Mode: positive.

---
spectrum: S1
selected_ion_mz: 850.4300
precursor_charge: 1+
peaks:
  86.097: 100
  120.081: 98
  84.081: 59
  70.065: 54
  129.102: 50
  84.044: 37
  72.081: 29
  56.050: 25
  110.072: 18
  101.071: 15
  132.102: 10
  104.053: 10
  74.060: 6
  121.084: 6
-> Fragments with one fitting formula: 132.102 C6H14NO2+, 129.102 C6H13N2O+, 120.081 C8H10N+, 110.072 C5H8N3+, 101.071 C4H9N2O+, 86.097 C5H12N+, 84.081 C5H10N+, 84.044 C4H6NO+, 74.060 C3H8NO+, 72.081 C4H10N+, 70.065 C4H8N+, 56.050 C3H6N+. Possible markers: 120.081 (phenylalanine immonium), 110.072 (histidine immonium), 86.097 (leucine or isoleucine immonium). No formula scored well. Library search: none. RT = 4.0 min

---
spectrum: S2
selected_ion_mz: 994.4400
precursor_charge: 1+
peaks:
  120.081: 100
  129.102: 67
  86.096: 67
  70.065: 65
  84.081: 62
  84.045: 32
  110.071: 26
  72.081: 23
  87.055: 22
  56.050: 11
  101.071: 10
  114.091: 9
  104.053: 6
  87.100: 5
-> Fragments with one fitting formula: 129.102 C6H13N2O+, 120.081 C8H10N+, 114.091 C6H12NO+, 110.071 C5H8N3+, 101.071 C4H9N2O+, 87.055 C3H7N2O+, 86.096 C5H12N+, 84.081 C5H10N+, 84.045 C4H6NO+, 72.081 C4H10N+, 70.065 C4H8N+, 56.050 C3H6N+. Possible markers: 120.081 (phenylalanine immonium), 110.071 (histidine immonium), 86.096 (leucine or isoleucine immonium). No formula scored well. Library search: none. RT = 4.1 min

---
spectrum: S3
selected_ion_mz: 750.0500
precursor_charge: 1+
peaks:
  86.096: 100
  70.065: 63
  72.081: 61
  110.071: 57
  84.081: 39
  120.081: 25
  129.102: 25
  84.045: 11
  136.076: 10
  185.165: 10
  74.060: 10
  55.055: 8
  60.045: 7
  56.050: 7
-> Fragments with one fitting formula: 136.076 C8H10NO+, 129.102 C6H13N2O+, 120.081 C8H10N+, 110.071 C5H8N3+, 86.096 C5H12N+, 84.081 C5H10N+, 84.045 C4H6NO+, 74.060 C3H8NO+, 72.081 C4H10N+, 70.065 C4H8N+, 60.045 C2H6NO+, 56.050 C3H6N+, 55.055 C4H7+. Possible markers: 120.081 (phenylalanine immonium), 110.071 (histidine immonium), 86.096 (leucine or isoleucine immonium). No formula scored well. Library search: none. RT = 4.4 min

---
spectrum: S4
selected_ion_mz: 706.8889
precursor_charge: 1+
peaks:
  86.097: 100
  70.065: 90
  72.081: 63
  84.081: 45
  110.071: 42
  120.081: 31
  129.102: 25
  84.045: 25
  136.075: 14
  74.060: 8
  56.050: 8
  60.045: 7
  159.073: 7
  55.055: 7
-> Fragments with one fitting formula: 129.102 C6H13N2O+, 120.081 C8H10N+, 110.071 C5H8N3+, 86.097 C5H12N+, 84.081 C5H10N+, 84.045 C4H6NO+, 74.060 C3H8NO+, 72.081 C4H10N+, 70.065 C4H8N+, 60.045 C2H6NO+, 56.050 C3H6N+, 55.055 C4H7+. Possible markers: 120.081 (phenylalanine immonium), 110.071 (histidine immonium), 86.097 (leucine or isoleucine immonium). No formula scored well. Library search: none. RT = 4.4 min

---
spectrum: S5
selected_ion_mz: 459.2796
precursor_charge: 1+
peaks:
  89.060: 100  # C4H9O2+ from *CCOCCO
  133.086: 39  # C6H13O3+ from *CCOCCOCCO
  306.205: 11
  222.078: 10
  292.728: 8
  274.076: 8
  58.915: 6
-> [M+H]+ of C20H42O11, probably decaethylene glycol, OCCOCCOCCOCCOCCOCCOCCOCCOCCOCCO. Class: Organooxygen compounds. (p = 0.79). RT = 7.3 min.
Candidates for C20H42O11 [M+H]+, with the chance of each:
- decaethylene glycol, OCCOCCOCCOCCOCCOCCOCCOCCOCCOCCO (0.79)
- something else (0.21)

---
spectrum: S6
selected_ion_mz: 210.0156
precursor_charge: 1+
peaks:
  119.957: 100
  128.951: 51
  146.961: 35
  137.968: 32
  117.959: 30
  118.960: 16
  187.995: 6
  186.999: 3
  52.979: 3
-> Reads as inorganic or metal-containing ion. (p = 0.80). RT = 9.0 min

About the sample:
Organism: Mus musculus
Instrument: Q Exactive
Preparation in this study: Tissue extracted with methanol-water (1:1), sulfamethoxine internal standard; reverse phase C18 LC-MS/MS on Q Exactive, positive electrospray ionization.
Sample metadata: extract: methanol-water (1:1); method: C18 reverse phase, positive ESI, Q Exactive; sex: female; material: vagina
Study: ABX 3D Mouse Plates 17-21
